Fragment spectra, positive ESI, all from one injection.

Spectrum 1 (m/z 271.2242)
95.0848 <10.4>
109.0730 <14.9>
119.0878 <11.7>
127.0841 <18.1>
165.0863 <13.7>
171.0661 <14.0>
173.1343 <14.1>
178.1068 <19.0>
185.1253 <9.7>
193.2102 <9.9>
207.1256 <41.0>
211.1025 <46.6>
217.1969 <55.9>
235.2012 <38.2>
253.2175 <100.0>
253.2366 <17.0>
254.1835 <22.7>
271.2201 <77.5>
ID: Mass differences fit 2 H2O to 235.2012. Eluted at 46 s.

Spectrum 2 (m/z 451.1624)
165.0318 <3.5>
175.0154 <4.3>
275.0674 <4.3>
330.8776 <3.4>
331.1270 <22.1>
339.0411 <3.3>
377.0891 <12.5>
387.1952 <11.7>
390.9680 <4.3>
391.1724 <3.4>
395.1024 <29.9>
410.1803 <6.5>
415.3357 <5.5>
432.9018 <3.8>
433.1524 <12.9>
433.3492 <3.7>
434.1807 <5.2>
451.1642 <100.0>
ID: Mass differences fit H2O to 433.1524. Formula candidates: C21H28N2O7P+, score 0.29. Eluted at 50 s.

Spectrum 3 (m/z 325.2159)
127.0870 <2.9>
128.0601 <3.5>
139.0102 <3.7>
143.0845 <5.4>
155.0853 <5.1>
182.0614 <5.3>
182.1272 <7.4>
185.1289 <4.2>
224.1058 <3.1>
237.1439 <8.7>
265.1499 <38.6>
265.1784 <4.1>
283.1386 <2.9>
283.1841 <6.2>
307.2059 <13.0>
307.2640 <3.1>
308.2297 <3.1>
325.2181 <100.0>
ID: Mass differences fit H2O to 307.2059. Fragments with one fitting formula: 155.0853 C12H11+. Eluted at 57 s.

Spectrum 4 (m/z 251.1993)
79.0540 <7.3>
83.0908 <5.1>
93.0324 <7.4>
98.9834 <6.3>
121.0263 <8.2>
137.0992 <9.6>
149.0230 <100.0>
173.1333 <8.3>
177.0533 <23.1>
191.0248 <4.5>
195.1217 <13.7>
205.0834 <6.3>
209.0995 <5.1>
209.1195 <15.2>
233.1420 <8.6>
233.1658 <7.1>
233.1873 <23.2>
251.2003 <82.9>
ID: Mass differences fit H2O to 233.1873. Fragments with one fitting formula: 79.0540 C6H7+. Eluted at 62 s.

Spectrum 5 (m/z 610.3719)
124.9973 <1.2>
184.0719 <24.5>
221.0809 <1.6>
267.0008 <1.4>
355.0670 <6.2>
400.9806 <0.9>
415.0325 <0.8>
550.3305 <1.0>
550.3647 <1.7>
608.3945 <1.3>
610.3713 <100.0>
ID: Ion C29H57NO10P+, likely [M+H]+ of C29H56NO10P; structure open. Likely class: Glycerophospholipids. Confidence 0.86. Eluted at 66 s.
Annotated peaks: 610.3713: C29H57NO10P+ precursor; 221.0809: C12H13O4+; 184.0719: C5H15NO4P+

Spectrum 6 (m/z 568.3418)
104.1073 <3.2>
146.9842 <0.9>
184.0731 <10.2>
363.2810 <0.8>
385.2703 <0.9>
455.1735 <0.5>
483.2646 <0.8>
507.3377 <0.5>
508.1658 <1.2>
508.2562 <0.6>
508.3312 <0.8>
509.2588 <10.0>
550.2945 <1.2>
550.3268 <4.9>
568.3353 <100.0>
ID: A weak lead: LPC 22:6, C30H50NO7P, [M+H]+. Confidence 0.53. Eluted at 81 s.
Annotated peaks: 568.3353: C30H51NO7P+ precursor; 550.3268: C30H49NO6P+; 483.2646: C29H40O4P+; 184.0731: C5H15NO4P+; 146.9842: C4H4O4P+; 104.1073: C5H14NO+

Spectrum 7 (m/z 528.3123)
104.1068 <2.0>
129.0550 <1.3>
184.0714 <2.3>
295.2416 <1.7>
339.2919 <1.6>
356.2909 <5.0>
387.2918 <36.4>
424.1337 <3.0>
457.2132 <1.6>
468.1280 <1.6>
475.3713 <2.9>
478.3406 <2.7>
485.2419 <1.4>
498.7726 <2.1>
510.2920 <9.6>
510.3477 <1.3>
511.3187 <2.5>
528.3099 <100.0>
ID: Ion formula probably C27H47NO7P+. Likely class: Glycerophospholipids. Confidence 0.76. Eluted at 93 s.
Annotated peaks: 528.3099: C27H47NO7P+ precursor; 387.2918: C25H39O3+; 295.2416: C22H31+; 104.1068: C5H14NO+

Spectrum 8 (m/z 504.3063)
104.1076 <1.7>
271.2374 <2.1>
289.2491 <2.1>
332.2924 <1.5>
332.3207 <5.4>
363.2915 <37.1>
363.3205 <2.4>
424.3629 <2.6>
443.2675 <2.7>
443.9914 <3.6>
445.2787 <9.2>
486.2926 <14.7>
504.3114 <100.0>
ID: Ion formula probably C25H47NO7P+. This scan alone may not settle the call. Confidence 0.72. Eluted at 95 s.
Annotated peaks: 504.3114: C25H47NO7P+ precursor; 363.2915: C23H39O3+; 332.2924: C22H38NO+; 104.1076: C5H14NO+

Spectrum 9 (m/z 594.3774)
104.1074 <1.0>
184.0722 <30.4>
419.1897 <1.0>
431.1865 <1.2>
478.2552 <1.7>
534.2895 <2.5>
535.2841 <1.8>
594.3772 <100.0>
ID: A weak lead: PC 21:1;O, C29H56NO9P, [M+H]+. Confidence 0.52. Eluted at 103 s.
Annotated peaks: 594.3772: C29H57NO9P+ precursor; 478.2552: C22H41NO8P+; 184.0722: C5H15NO4P+

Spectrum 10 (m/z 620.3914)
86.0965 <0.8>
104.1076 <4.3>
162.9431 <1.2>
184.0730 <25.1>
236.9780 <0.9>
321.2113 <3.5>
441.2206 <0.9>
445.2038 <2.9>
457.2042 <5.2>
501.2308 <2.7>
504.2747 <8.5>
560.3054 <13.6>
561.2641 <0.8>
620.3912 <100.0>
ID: Ion formula probably C31H59NO9P+. Confidence 0.89. Eluted at 104 s.
Annotated peaks: 620.3912: C31H59NO9P+ precursor; 504.2747: C24H43NO8P+; 184.0730: C5H15NO4P+; 162.9431: C3O6P+; 104.1076: C5H14NO+

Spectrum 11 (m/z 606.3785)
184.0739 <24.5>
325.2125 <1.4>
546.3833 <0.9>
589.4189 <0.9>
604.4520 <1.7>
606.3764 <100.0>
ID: Ion formula probably C30H57NO9P+. Likely class: Glycerophospholipids. Confidence 0.72. Eluted at 108 s.
Annotated peaks: 606.3764: C30H57NO9P+ precursor; 325.2125: C15H34O5P+

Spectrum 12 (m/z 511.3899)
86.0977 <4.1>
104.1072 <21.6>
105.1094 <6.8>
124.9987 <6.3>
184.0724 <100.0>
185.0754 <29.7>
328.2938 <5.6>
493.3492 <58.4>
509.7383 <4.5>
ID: Ion C25H56N2O6P+, likely [M+NH4]+ of C25H52NO6P; structure open. Likely class: Glycerophospholipids. Confidence 0.75. Eluted at 117 s.
Annotated peaks: 184.0724: C5H15NO4P+; 104.1072: C5H14NO+

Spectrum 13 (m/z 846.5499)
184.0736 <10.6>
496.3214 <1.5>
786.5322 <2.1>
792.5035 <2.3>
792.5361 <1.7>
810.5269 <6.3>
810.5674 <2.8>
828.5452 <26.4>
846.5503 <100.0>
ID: Mass differences fit HCl to 810.5674, 2 H2O to 810.5269. Eluted at 137 s.

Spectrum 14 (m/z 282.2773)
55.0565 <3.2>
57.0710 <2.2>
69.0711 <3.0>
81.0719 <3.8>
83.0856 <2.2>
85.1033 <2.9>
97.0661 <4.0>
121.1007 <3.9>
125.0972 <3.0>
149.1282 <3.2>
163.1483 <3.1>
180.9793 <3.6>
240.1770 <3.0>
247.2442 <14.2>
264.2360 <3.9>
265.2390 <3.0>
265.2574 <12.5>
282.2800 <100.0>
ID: Ion formula C18H36NO+; adduct and structure open. This scan alone may not settle the call. Eluted at 158 s.

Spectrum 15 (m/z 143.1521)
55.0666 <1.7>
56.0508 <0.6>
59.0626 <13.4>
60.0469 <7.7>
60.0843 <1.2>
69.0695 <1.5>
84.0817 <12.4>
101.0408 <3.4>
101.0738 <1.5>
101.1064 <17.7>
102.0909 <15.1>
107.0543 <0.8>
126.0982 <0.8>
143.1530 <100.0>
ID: Fragments with one fitting formula: 101.1064 C5H13N2+, 69.0695 C5H9+. Eluted at 190 s.

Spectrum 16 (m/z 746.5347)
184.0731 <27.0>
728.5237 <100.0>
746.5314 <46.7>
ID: A weak lead: PC 32:2;O, C40H76NO9P, [M+H]+. Confidence 0.69. Eluted at 214 s.
Annotated peaks: 746.5314: C40H77NO9P+ precursor; 728.5237: C40H75NO8P+; 184.0731: C5H15NO4P+

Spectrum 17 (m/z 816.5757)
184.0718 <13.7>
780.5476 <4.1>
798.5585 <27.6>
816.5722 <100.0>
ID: Mass differences fit H2O to 798.5585, 2 H2O to 780.5476. Eluted at 223 s.

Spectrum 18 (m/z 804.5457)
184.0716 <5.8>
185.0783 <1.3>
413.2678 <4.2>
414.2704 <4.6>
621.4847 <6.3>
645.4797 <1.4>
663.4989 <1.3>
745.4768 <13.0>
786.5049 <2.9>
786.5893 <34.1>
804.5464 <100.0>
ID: Ion formula probably C44H80NNaO8P+. Eluted at 302 s.

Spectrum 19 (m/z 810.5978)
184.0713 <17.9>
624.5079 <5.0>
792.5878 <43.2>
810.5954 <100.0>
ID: Ion C46H85NO8P+, likely [M+H]+ of C46H84NO8P; structure open. Likely class: Glycerophospholipids. Confidence 0.81. Eluted at 312 s.
Annotated peaks: 810.5954: C46H85NO8P+ precursor; 792.5878: C46H83NO7P+; 624.5079: C37H71NO4P+

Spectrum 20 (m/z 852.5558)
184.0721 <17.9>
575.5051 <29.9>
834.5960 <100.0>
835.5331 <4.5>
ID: Ion formula probably C43H83NO13P+. This scan alone may not settle the call. Eluted at 313 s.

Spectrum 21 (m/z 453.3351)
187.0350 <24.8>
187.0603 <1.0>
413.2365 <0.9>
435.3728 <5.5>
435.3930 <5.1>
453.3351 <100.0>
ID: Formula candidates: C23H50O6P+, score 0.11. Eluted at 329 s.

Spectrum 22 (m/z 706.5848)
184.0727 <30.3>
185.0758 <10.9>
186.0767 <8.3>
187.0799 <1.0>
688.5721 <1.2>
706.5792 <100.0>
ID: Formula candidates: C38H81N3O6P+, score 0.37. Eluted at 349 s.

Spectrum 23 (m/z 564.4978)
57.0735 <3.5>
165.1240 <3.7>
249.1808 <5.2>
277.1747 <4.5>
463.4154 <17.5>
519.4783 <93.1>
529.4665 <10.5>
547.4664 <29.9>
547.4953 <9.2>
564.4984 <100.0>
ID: Ion formula probably C35H66NO4+. Confidence 0.53. Eluted at 368 s.
Annotated peaks: 564.4984: C35H66NO4+ precursor; 547.4664: C35H63O4+; 519.4783: C34H63O3+; 463.4154: C30H55O3+

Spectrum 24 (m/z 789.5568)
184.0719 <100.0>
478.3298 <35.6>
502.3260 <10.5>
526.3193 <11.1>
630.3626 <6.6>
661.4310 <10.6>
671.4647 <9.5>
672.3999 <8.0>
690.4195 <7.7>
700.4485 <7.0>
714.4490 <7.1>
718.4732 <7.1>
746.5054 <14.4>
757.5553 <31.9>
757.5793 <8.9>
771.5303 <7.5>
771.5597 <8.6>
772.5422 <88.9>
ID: A weak lead: SM 40:8;O3, C45H77N2O7P, [M+H]+. Confidence 0.59. Eluted at 377 s.
Annotated peaks: 746.5054: C43H73NO7P+; 718.4732: C41H69NO7P+; 502.3260: C26H49NO6P+; 184.0719: C5H15NO4P+

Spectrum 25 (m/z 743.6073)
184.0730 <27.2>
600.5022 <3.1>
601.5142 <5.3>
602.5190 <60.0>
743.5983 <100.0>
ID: Likely the lipid SM 37:2;O2 (C42H83N2O6P, [M+H]+). This scan alone may not settle the call. Confidence 0.88. Eluted at 383 s.
Annotated peaks: 743.5983: C42H84N2O6P+ precursor; 184.0730: C5H15NO4P+

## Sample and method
Sample origin: Homo sapiens
Study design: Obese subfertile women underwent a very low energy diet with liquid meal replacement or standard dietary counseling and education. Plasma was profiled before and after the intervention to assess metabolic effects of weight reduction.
Run details: material: plasma
Title: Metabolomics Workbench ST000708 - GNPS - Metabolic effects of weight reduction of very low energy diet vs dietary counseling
Tags: Metabolomics Workbench, ST000708, MS analysis
